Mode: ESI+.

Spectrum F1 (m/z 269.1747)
269.175 100 C15H25O4+ precursor
202.078 90
209.154 61 C13H21O2+ loss of C2H4O2
109.101 47 C8H13+
251.164 44 C15H23O3+ loss of H2O
165.164 42 C12H21+
163.148 39 C12H19+
123.117 35 C9H15+
95.086 28 C7H11+
71.086 26 C5H11+
233.153 25 C15H21O2+ loss of 2 H2O
205.159 24 C14H21O+ loss of CH2O2 + H2O
167.070 23 C9H11O3+
139.075 23 C8H11O2+
Result: The ion is C15H25O4+. It comes off at 531 s.

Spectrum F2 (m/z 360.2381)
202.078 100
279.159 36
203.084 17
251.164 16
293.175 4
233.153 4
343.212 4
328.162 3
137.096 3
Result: The ion is C18H34NO6+. A better scan would help confirm this. Some main peaks are unassigned, so the spectrum may be mixed. It comes off at 531 s.

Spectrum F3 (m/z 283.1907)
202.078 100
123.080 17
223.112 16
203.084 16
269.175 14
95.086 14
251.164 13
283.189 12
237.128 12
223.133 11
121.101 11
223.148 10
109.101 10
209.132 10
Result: Ion formula probably C16H27O4+. This ion alone may not settle the call. It comes off at 523 s.

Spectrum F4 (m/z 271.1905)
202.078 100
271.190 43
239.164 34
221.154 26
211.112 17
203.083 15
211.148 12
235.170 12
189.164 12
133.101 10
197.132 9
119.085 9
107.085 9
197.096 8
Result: Ion C15H27O4+, likely [M+H]+ of C15H26O4; structure open. It comes off at 517 s.

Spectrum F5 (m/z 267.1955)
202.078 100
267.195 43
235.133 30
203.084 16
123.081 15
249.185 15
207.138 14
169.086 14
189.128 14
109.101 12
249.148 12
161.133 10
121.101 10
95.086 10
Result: Ion C16H27O3+, likely [M+H]+ of C16H26O3; structure open. It comes off at 516 s.

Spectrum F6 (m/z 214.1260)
201.149 100
137.133 75 C10H17+ loss of CH3NOS
81.070 37 C6H9+
57.033 34 C3H5O+
202.078 34
95.085 31 C7H11+
147.117 31 C11H15+ loss of H5NOS
165.127 22 C11H17O+ loss of H3NS
102.001 21 C3H4NOS+
183.138 17
71.049 12 C4H7O+
155.143 10 C10H19O+ loss of CHNS
103.004 9
97.101 7 C7H13+
Result: Ion C11H20NOS+, likely [M+H]+ of C11H19NOS; structure open. It comes off at 529 s.

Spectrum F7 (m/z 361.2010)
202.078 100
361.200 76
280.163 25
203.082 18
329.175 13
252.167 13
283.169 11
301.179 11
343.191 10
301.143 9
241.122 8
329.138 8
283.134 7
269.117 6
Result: Ion formula probably C21H29O5+. It comes off at 530 s.

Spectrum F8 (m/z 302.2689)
302.269 100 C17H36NO3+ precursor
202.078 16
256.263 13 C16H34NO+ loss of CH2O2
116.071 9 C5H10NO2+
253.180 7
88.076 7 C4H10NO+
102.055 4 C4H8NO2+
74.060 4 C3H8NO+
120.065 3 C4H10NO3+
284.258 3 C17H34NO2+ loss of H2O
203.082 3
169.105 2
215.110 1
232.137 1
Result: Ion C17H36NO3+, likely [M+H]+ of C17H35NO3; structure open. It comes off at 531 s.

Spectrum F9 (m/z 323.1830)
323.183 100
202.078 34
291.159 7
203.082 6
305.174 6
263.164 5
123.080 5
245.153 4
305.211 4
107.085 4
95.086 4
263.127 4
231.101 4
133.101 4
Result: The ion is C16H28NaO5+. This ion alone may not settle the call. It comes off at 523 s.

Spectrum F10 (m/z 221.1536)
221.154 100 C14H21O2+ precursor
202.078 68
147.117 25 C11H15+ loss of C3H6O2
203.143 21 C14H19O+ loss of H2O
109.065 21 C7H9O+
161.132 18 C12H17+ loss of C2H4O2
175.148 18 C13H19+ loss of CH2O2
161.096 18 C11H13O+ loss of C3H8O
119.086 17 C9H11+
133.101 14 C10H13+ loss of C4H8O2
203.082 12
123.081 12
121.101 11 C9H13+
93.070 11 C7H9+
Result: The ion is C14H21O2+. It comes off at 521 s.

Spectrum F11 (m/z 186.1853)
186.185 100 C11H24NO+ precursor
130.159 9 C8H20N+ loss of C3H4O
130.123 4 C7H16NO+ loss of C4H8
126.099 2
158.105 2
74.060 2 C3H8NO+
69.070 1 C5H9+
47.911 1
171.081 1
126.055 1
60.892 1
59.895 1
Result: Ion C11H24NO+, likely [M+H]+ of C11H23NO; structure open. A better scan would help confirm this. It comes off at 525 s.
Structure candidates for C11H23NO [M+H]+, most likely first: 0.14 N,N-dibutylpropanamide, CCCCN(CCCC)C(=O)CC; 0.86 none of these

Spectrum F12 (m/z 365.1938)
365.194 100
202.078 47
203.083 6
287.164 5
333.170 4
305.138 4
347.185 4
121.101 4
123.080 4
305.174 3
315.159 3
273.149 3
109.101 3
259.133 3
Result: Formula candidates: C24H29OS+ 0.11. Small ions: 121.101 C9H13+, 109.101 C8H13+. It comes off at 525 s.

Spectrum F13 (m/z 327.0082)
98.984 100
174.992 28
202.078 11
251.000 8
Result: Ion formula probably C9H19Cl3O4P+. It comes off at 521 s.
Structure candidates for C9H18Cl3O4P [M+H]+, most likely first: 0.38 Tris(2-chloropropyl) phosphate, CC(Cl)COP(=O)(OCC(C)Cl)OCC(C)Cl; 0.17 Tris(1-chloro-2-propyl)phosphate, CC(CCl)OP(=O)(OC(C)CCl)OC(C)CCl; 0.06 bis(1-chloropropan-2-yl) 2-chloropropyl phosphate, CC(Cl)COP(=O)(OC(C)CCl)OC(C)CCl; 0.04 1-chloropropan-2-yl bis(2-chloropropyl) phosphate, CC(Cl)COP(=O)(OCC(C)Cl)OC(C)CCl; 0.04 Tris(3-chloropropyl) phosphate, O=P(OCCCCl)(OCCCCl)OCCCCl; 0.31 none of these

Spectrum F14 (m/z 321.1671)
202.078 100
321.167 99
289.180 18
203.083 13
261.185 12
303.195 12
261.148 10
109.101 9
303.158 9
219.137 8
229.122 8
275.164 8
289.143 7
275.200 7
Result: The ion is C16H26NaO5+. This ion alone may not settle the call. It comes off at 535 s.

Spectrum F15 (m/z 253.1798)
98.984 100
202.078 89
221.154 88 C14H21O2+ loss of CH4O
253.180 64 C15H25O3+ precursor
235.169 25 C15H23O2+ loss of H2O
95.049 19 C6H7O+
175.148 17 C13H19+ loss of C2H6O3
203.082 16
119.086 15 C9H11+
95.085 14 C7H11+
193.159 14 C13H21O+ loss of C2H4O2
193.122 14 C12H17O2+ loss of C3H8O
81.070 13 C6H9+
123.081 13
Result: The ion is C15H25O3+. It comes off at 520 s.

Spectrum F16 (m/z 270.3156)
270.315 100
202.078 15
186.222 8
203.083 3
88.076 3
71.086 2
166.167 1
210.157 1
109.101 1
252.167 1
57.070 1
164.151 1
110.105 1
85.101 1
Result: Ion formula probably C18H40N+. It comes off at 530 s.

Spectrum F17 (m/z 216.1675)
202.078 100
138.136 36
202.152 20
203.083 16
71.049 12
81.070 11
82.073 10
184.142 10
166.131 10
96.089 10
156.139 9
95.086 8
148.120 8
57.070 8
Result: The ion is C12H23O3+. What was isolated is the M+1 isotope of that ion. It comes off at 530 s.

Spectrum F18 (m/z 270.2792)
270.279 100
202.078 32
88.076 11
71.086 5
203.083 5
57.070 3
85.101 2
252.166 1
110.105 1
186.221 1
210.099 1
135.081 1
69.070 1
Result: Ion C17H36NO+, likely [M+H]+ of C17H35NO; structure open. It comes off at 517 s.

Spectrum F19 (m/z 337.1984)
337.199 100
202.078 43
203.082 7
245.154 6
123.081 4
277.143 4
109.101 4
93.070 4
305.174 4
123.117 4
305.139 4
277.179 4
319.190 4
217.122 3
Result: Small ions: 123.117 C9H15+, 109.101 C8H13+, 93.070 C7H9+. It comes off at 524 s.

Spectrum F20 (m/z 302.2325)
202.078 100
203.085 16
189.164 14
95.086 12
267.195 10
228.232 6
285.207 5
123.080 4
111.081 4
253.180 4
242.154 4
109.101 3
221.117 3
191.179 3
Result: Ion C16H32NO4+, likely [M+NH4]+ of C16H28O4; structure open. Some main peaks are unassigned, so the spectrum may be mixed. It comes off at 515 s.

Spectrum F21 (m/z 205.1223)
205.122 100 C13H17O2+ precursor
202.078 19
177.127 17 C12H17O+ loss of CO
145.101 13 C11H13+ loss of C2H4O2
159.117 11 C12H15+ loss of CH2O2
187.112 11 C13H15O+ loss of H2O
163.112 6 C11H15O+ loss of C2H2O
131.086 6 C10H11+ loss of C3H6O2
169.101 4 C13H13+ loss of 2 H2O
121.101 4 C9H13+ loss of C4H4O2
203.081 3
119.085 3 C9H11+ loss of C4H6O2
163.076 3 C10H11O2+ loss of C3H6
81.070 3 C6H9+
Result: The ion is C13H17O2+. It comes off at 525 s.

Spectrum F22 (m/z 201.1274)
201.127 100 C14H17O+ precursor
123.117 17
159.117 14 C12H15+ loss of C2H2O
173.096 13 C12H13O+ loss of C2H4
145.101 13 C11H13+ loss of C3H4O
173.133 11 C13H17+ loss of CO
159.080 11 C11H11O+ loss of C3H6
81.070 8 C6H9+
131.085 7 C10H11+ loss of C4H6O
123.081 6
183.117 6 C14H15+ loss of H2O
157.101 5 C12H13+ loss of C2H4O
187.133 5
95.086 5 C7H11+
Result: The ion is C14H17O+. It comes off at 518 s.

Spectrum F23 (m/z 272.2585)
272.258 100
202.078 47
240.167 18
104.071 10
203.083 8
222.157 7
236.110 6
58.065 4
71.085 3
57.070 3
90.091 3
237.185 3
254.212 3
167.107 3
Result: Ion formula probably C16H34NO2+. This spectrum alone may not be enough to confirm it. It comes off at 522 s.

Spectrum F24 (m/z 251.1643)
202.078 100
251.164 68 C15H23O3+ precursor
219.138 19 C14H19O2+ loss of CH4O
95.086 17 C7H11+
109.101 16 C8H13+
233.154 16 C15H21O2+ loss of H2O
203.082 15
191.143 13 C13H19O+ loss of C2H4O2
123.081 13
173.132 12 C13H17+ loss of C2H6O3
191.107 12 C12H15O2+ loss of C3H8O
121.101 11 C9H13+
81.070 11 C6H9+
177.127 11 C12H17O+ loss of C3H6O2
Result: Ion C15H23O3+, likely [M+H]+ of C15H22O3; structure open. It comes off at 528 s.

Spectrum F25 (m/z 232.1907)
202.078 100
201.148 61 C11H21O3+ loss of CH5N
137.132 28 C10H17+ loss of C2H9NO3
203.084 16
215.164 14 C12H23O3+ loss of NH3
81.070 13 C6H9+
183.138 11 C11H19O2+ loss of CH7NO
57.033 10 C3H5O+
147.117 10 C11H15+ loss of CH11NO3
95.086 8 C7H11+
165.127 6 C11H17O+ loss of CH9NO2
172.120 5
155.143 5 C10H19O+ loss of C2H7NO2
174.128 5
Result: Ion C12H26NO3+, likely [M+NH4]+ of C12H22O3; structure open. It comes off at 529 s.

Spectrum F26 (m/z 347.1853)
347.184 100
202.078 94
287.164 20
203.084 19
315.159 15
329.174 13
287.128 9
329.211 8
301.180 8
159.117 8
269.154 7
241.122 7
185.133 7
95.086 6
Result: Ion C20H27O5+, likely [M+H]+ of C20H26O5; structure open. It comes off at 528 s.

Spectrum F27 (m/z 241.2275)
241.227 100 C14H29N2O+ precursor
202.078 33
198.222 28 C13H28N+ loss of HNCO
73.040 27 C2H5N2O+
69.070 8 C5H9+
83.086 8 C6H11+
203.082 6
223.171 6
213.127 6
209.118 5
181.122 5
181.086 4
97.101 4 C7H13+
121.101 4 C9H13+
Result: Ion formula probably C14H29N2O+. It comes off at 519 s.

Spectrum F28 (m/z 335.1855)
335.184 100 C19H27O5+ precursor
202.078 68
317.174 15 C19H25O4+ loss of H2O
203.082 12
303.159 11 C18H23O4+ loss of CH4O
275.163 9
289.179 9 C18H25O3+ loss of CH2O2
257.154 7 C17H21O2+ loss of C2H6O3
285.148 7 C18H21O3+ loss of CH6O2
303.123 6
215.107 6 C14H15O2+
123.080 6
275.127 6 C16H19O4+ loss of C3H8O
243.138 6 C16H19O2+ loss of C3H8O3
Result: The ion is C19H27O5+. A better scan would help confirm this. It comes off at 516 s.

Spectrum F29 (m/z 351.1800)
351.179 100 C19H27O6+ precursor
202.078 86
203.081 19
291.158 13
319.153 9 C18H23O5+ loss of CH4O
251.128 8 C14H19O4+
121.101 8 C9H13+
179.107 7 C11H15O2+
97.065 7 C6H9O+
95.085 7 C7H11+
273.149 6 C17H21O3+ loss of C2H6O3
301.143 6 C18H21O4+ loss of CH6O2
231.138 6 C15H19O2+
123.042 6
Result: Ion formula probably C19H27O6+. This ion alone may not settle the call. It comes off at 529 s.

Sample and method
Listed for the study as a whole: Synechococcus, environmental samples
MS platform: Orbitrap Exploris 480
Sample: material: marine DOM extract only; method: Pos mode, MS2, Orbitrap Exploris 480, C18
Dataset: DOM Interlab Ring Trial LCMS - Lab 26
Tags: LCMS, DOM, Algal, Interlab
